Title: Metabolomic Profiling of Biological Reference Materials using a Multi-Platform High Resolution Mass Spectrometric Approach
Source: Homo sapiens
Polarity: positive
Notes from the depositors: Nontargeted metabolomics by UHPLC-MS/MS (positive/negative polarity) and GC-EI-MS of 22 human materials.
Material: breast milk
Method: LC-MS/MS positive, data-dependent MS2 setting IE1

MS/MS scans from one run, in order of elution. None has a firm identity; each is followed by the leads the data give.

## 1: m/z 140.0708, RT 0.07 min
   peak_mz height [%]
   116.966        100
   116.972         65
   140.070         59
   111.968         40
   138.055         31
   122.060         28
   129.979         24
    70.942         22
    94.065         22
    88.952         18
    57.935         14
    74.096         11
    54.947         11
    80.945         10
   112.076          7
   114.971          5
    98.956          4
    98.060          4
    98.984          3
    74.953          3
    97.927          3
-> Composition C7H10NO2+; not identified further. Some main peaks are unassigned, so the spectrum may be mixed.

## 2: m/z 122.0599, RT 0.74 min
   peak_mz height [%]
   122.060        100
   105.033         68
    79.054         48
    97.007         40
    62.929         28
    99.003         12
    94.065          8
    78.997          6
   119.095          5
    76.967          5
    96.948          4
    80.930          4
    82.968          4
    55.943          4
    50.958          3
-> [M+H]+ of C7H7NO; a weak lead is Benzamide, NC(=O)c1ccccc1 or something close to it. Class: Benzene and substituted derivatives.
Candidates for C7H7NO [M+H]+, with the chance of each: Benzamide, NC(=O)c1ccccc1: 0.32; 4-azatricyclo[3.3.0.02,8]oct-6-en-3-one, O=C1NC2C=CC3C1C23: 0.17; 2-azabicyclo[2.2.2]octa-5,7-dien-3-one, O=C1NC2C=CC1C=C2: 0.07; 5-isocyanatocyclohexa-1,3-diene, O=C=NC1C=CC=CC1: 0.03; something else: 0.41
Fragment ions: 122.060 C7H8NO+ (precursor); 105.033 C7H5O+; 94.065 C6H8N+; 79.054 C6H7+

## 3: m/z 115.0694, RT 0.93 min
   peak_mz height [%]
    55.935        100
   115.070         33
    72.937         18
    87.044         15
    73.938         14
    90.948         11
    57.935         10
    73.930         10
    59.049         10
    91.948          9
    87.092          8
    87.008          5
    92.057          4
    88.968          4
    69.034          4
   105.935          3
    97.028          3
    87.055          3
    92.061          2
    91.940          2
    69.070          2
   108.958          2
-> Unknown.

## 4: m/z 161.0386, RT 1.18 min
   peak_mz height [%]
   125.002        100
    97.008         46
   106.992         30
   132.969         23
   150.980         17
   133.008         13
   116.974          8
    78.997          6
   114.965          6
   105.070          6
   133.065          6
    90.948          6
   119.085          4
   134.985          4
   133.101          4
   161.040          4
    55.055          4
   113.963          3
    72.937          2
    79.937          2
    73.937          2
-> Neutral losses: C2H4 to 133.008.

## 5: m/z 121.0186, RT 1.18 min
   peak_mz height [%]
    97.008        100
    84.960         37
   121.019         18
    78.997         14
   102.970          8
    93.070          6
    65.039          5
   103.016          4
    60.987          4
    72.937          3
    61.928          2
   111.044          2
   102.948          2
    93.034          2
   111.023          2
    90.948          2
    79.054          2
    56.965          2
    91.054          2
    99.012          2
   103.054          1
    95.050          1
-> Not annotated.

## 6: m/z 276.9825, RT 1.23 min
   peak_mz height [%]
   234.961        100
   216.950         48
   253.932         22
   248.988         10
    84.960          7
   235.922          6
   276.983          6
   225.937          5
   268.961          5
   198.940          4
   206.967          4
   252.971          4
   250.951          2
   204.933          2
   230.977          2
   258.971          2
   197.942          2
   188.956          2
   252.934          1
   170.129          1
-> Likely inorganic or metal-containing ion.

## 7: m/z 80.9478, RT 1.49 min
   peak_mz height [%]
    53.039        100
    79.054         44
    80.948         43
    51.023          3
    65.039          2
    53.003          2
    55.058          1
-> No annotation.

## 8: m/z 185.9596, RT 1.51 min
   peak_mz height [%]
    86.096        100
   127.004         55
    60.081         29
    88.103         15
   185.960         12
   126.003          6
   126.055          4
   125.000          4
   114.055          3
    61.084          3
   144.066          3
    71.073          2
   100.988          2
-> Tentative composition C2H6KNNaO3S+. This ion alone may not settle the call.

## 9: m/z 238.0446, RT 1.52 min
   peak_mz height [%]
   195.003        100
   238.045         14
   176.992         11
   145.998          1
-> [M+Na]+ of C5H14NO6P; best candidate, uncertain: glycerol-3-phosphoethanolamine, NCCOP(=O)(O)OCC(O)CO. Class: Glycerophospholipids.
Candidates for C5H14NO6P [M+Na]+, with the chance of each: glycerol-3-phosphoethanolamine, NCCOP(=O)(O)OCC(O)CO: 0.61; something else: 0.39
Fragment ions: 238.045 C5H14NNaO6P+ (precursor); 195.003 C3H9NaO6P+; 176.992 C3H7NaO5P+

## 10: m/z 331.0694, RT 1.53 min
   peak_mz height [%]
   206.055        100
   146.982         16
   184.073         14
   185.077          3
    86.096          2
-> Unassigned.

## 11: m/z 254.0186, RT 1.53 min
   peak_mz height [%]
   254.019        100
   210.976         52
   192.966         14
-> Tentative composition C5H14KNO6P+. This ion alone may not settle the call.

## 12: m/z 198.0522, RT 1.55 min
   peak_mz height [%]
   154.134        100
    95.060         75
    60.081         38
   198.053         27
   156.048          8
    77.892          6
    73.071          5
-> Fragments with one fitting formula: 95.060 C5H7N2+, 60.081 C3H10N+.

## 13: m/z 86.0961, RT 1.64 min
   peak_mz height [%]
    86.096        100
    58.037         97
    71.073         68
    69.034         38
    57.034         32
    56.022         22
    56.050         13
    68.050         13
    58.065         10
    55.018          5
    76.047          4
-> Composition C5H12N+; not identified further. This ion alone may not settle the call.

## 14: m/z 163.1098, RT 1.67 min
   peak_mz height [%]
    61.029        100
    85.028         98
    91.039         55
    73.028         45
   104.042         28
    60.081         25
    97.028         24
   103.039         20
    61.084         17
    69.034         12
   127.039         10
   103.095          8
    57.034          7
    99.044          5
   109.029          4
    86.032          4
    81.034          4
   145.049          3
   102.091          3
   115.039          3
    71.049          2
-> Fragments with one fitting formula: 69.034 C4H5O+, 61.029 C2H5O2+, 60.081 C3H10N+, 57.034 C3H5O+.

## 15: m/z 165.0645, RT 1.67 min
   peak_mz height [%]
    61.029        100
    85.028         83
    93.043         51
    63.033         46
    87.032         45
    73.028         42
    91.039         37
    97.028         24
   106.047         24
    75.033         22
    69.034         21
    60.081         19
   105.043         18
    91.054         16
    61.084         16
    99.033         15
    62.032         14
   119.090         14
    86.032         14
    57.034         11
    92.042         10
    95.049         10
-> Neutral losses: C2H4O2 to 105.043. Fragments with one fitting formula: 97.028 C5H5O2+, 95.049 C6H7O+, 91.054 C7H7+, 91.039 C3H7O3+, 85.028 C4H5O2+, 73.028 C3H5O2+, 69.034 C4H5O+, 61.029 C2H5O2+, 57.034 C3H5O+.

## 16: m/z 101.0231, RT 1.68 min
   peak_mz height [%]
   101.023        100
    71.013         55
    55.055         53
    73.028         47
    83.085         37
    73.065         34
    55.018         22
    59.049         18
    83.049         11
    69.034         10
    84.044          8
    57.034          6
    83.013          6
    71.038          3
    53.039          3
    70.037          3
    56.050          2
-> Tentative composition C4H5O3+.

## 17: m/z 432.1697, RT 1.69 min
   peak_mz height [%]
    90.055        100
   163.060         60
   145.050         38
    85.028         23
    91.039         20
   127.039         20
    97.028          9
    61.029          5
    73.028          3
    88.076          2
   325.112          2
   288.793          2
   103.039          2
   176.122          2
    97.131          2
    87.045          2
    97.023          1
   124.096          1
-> Tentative composition C15H30NO13+.
Fragment ions: 163.060 C6H11O5+; 145.050 C6H9O4+; 127.039 C6H7O3+; 97.028 C5H5O2+; 91.039 C3H7O3+; 85.028 C4H5O2+; 61.029 C2H5O2+

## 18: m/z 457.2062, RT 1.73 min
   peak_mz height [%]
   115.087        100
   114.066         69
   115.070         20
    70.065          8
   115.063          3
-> Fragments with one fitting formula: 115.087 C5H11N2O+, 114.066 C4H8N3O+, 70.065 C4H8N+.

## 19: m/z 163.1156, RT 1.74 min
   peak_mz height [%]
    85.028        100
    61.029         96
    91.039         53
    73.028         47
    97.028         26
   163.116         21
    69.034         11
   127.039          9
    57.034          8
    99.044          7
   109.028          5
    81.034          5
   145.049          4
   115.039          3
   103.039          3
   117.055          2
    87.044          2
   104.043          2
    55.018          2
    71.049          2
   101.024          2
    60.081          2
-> Tentative composition C7H16NO3+. The selected precursor is its M+1 isotope peak.

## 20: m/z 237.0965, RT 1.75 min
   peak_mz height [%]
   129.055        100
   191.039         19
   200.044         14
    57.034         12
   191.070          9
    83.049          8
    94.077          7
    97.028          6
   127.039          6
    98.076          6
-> Tentative composition C9H17O7+. This ion alone may not settle the call.
Fragment ions: 129.055 C6H9O3+; 127.039 C6H7O3+; 97.028 C5H5O2+; 83.049 C5H7O+; 57.034 C3H5O+

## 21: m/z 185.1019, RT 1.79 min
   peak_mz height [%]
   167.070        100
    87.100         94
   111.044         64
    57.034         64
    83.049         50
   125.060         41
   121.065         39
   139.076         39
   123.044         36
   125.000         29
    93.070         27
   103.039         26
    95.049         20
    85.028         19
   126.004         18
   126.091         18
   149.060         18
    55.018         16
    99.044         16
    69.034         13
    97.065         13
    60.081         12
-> Tentative composition C6H17O6+. This ion alone may not settle the call.

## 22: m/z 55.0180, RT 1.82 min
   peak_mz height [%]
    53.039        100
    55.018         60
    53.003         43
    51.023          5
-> Composition C3H3O+; not identified further. May be an in-source fragment.
